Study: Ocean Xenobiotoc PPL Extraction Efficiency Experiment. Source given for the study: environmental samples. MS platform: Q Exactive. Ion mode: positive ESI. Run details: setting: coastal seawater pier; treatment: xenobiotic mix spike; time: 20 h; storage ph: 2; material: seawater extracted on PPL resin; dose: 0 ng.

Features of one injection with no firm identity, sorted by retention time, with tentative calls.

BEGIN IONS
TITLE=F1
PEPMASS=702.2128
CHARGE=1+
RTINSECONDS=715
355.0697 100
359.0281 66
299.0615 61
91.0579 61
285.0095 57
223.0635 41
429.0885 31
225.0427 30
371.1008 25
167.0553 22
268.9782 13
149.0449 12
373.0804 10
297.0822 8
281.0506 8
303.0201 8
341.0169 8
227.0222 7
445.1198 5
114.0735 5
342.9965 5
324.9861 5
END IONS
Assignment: Likely siloxane background ion. Confidence 0.95.

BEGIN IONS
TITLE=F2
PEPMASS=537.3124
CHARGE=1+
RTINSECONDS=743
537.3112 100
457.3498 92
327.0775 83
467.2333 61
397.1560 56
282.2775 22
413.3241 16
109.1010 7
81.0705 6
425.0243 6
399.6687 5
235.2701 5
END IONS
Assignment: C33H46O4P+; most likely C33H45O4P as [M+H]+. No structure assigned.

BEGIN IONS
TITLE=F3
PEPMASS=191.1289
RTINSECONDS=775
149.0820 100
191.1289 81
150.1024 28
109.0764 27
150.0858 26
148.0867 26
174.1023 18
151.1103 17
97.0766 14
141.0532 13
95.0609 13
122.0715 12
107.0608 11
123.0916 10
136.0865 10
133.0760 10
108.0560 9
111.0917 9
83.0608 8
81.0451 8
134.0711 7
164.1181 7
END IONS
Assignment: C10H15N4+; most likely C10H14N4 as [M+H]+. No structure assigned. Confidence 0.82.
Peak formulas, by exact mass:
  81.0451 C4H5N2+
  83.0608 C4H7N2+
  95.0609 C5H7N2+
  97.0766 C5H9N2+
  107.0608 C6H7N2+
  108.0560 C5H6N3+
  109.0764 C6H9N2+
  111.0917 C6H11N2+
  122.0715 C6H8N3+
  123.0916 C7H11N2+
  133.0760 C8H9N2+
  134.0711 C7H8N3+
  136.0865 C7H10N3+
  148.0867 C8H10N3+
  149.0820 C7H9N4+
  150.1024 C8H12N3+
  151.1103 C8H13N3+•
  164.1181 C9H14N3+
  174.1023 C10H12N3+
  191.1289 C10H15N4+ precursor

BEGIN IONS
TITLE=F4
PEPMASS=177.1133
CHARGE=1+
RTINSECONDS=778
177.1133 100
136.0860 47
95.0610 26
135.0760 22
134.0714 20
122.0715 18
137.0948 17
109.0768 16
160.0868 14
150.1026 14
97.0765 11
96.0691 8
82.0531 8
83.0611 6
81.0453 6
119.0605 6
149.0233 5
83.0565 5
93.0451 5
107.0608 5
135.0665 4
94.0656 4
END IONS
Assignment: Ion formula C9H13N4+; adduct and structure open. Confidence 1.00.
Peak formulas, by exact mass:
  81.0453 C4H5N2+
  83.0611 C4H7N2+
  93.0451 C5H5N2+
  94.0656 C6H8N+
  95.0610 C5H7N2+
  97.0765 C5H9N2+
  107.0608 C6H7N2+
  109.0768 C6H9N2+
  119.0605 C7H7N2+
  122.0715 C6H8N3+
  134.0714 C7H8N3+
  135.0665 C6H7N4+
  137.0948 C7H11N3+•
  150.1026 C8H12N3+
  160.0868 C9H10N3+
  177.1133 C9H13N4+ precursor

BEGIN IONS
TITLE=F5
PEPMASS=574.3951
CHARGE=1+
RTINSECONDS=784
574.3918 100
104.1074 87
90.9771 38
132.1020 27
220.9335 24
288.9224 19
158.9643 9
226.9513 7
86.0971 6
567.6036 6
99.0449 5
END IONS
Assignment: Low-mass fragments fit 132.1020 C6H14NO2+, 104.1074 C5H14NO+, 86.0971 C5H12N+. Often a marker: 104.1074 (choline); isomers are possible. No confident formula. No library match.
